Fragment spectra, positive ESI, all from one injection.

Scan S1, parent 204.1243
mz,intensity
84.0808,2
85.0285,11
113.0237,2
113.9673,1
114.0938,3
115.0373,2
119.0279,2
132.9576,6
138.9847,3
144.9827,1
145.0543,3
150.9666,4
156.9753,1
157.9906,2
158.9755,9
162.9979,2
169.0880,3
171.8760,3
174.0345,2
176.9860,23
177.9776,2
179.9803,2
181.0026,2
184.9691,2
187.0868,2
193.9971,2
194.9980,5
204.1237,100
Ion formula C9H18NO4+; adduct and structure open. A better scan would help confirm this. RT 0.4 min.

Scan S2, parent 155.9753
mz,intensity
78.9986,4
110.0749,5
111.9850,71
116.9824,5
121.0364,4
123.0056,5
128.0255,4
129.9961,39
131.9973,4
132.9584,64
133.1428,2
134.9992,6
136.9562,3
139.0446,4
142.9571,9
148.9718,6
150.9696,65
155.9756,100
Reads as inorganic or metal-containing ion. Estimated probability 0.80. RT 1.0 min.

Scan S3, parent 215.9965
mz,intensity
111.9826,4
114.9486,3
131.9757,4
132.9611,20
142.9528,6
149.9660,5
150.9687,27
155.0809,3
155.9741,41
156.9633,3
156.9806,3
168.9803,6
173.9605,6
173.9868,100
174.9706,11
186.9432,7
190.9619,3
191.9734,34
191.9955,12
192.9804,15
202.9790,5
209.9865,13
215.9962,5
Reads as inorganic or metal-containing ion. Estimated probability 0.80. RT 1.0 min.

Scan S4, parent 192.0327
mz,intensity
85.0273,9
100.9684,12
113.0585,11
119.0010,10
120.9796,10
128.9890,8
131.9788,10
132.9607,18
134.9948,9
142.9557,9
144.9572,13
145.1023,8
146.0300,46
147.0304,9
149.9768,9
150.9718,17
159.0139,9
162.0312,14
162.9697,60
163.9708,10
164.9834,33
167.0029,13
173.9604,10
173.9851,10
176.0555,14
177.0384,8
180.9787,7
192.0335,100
Ion formula probably C6H10NO4S+. A better scan would help confirm this. Some main peaks are unassigned, so the spectrum may be mixed. RT 0.4 min.

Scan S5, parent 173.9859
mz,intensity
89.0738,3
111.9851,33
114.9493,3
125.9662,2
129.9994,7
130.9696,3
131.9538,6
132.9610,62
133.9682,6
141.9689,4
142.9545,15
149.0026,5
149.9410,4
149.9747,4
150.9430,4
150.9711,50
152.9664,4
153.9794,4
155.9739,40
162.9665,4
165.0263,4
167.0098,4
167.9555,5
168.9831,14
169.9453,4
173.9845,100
Reads as inorganic or metal-containing ion. Estimated probability 0.80. RT 0.8 min.

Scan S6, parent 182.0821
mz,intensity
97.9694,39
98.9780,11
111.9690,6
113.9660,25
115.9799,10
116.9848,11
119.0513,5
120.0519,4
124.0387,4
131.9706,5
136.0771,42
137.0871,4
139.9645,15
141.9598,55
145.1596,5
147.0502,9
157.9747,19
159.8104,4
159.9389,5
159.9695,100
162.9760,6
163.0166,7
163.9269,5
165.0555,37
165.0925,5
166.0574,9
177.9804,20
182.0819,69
Ion formula probably C9H12NO3+. Some main peaks are unassigned, so the spectrum may be mixed. RT 0.5 min.

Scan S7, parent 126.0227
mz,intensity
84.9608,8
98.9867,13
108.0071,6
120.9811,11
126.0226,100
Ion formula probably C2H8NO3S+. A better scan would help confirm this. RT 0.3 min.

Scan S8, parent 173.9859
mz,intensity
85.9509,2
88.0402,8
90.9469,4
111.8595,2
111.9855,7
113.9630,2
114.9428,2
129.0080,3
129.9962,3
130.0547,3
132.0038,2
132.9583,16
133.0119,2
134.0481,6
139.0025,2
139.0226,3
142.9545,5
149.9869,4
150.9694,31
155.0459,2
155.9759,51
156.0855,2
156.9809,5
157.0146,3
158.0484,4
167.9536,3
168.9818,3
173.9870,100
Reads as inorganic or metal-containing ion. Estimated probability 0.80. RT 0.4 min.

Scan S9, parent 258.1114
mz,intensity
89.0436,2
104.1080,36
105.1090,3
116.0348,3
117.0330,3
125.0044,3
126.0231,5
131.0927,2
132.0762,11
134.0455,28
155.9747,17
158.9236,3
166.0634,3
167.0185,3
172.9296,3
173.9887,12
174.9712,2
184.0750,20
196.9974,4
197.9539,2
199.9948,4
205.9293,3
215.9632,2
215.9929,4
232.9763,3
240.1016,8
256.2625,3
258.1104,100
Ion formula probably C8H21NO6P+. RT 0.3 min.

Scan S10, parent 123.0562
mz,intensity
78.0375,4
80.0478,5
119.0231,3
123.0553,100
Ion formula probably C6H7N2O+. A better scan would help confirm this. RT 1.0 min.

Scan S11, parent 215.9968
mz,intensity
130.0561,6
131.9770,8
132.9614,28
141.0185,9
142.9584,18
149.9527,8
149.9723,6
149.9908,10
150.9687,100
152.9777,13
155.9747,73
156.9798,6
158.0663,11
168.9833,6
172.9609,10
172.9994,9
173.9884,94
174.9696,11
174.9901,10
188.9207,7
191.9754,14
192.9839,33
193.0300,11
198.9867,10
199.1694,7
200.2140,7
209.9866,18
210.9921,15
Reads as inorganic or metal-containing ion. Estimated probability 0.80. RT 0.3 min.

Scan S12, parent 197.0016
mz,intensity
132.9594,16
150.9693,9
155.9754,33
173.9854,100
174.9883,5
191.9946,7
Reads as inorganic or metal-containing ion. Estimated probability 0.80. RT 0.8 min.

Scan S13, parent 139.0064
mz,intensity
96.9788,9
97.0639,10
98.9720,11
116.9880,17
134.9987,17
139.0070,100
Reads as inorganic or metal-containing ion. A better scan would help confirm this. Estimated probability 0.74. RT 0.8 min.

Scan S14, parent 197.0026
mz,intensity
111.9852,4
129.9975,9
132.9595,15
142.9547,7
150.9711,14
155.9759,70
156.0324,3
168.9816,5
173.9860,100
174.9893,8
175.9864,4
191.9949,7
Reads as inorganic or metal-containing ion. Estimated probability 0.80. RT 0.4 min.

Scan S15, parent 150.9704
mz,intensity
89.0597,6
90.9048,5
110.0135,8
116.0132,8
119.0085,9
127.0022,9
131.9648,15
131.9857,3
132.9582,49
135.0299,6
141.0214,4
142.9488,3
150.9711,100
Unassigned. RT 1.3 min.

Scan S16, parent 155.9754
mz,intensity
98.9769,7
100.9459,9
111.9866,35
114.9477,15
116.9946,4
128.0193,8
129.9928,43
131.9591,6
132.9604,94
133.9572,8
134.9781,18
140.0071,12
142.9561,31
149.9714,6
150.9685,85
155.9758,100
Reads as inorganic or metal-containing ion. Estimated probability 0.80. RT 0.3 min.

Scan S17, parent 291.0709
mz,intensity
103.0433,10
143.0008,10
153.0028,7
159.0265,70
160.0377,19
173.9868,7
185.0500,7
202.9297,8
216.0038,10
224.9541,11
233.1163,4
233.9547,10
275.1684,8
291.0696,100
[M+Na]+ of C10H12N4O5; best candidate, uncertain: Inosine, O=c1nc[nH]c2c1ncn2C1OC(CO)C(O)C1O. This ion alone may not settle the call. Estimated probability 0.69. RT 1.1 min.

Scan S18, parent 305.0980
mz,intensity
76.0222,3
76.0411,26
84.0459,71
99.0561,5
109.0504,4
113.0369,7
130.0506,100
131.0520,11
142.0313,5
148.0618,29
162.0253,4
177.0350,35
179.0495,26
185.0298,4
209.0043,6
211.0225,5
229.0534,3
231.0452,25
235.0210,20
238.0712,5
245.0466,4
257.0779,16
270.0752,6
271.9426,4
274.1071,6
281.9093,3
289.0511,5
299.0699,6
Likely formula C11H16N2O8 ([M+H]+, ion C11H17N2O8+). RT 0.7 min.

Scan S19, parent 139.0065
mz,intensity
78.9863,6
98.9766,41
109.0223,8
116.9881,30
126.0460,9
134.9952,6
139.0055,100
Ion formula probably C3H7O4S+. A better scan would help confirm this. RT 1.3 min.

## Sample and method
MS platform: maXis
Run type: pooled QC
Project: CalTech murine model autism study
Keywords: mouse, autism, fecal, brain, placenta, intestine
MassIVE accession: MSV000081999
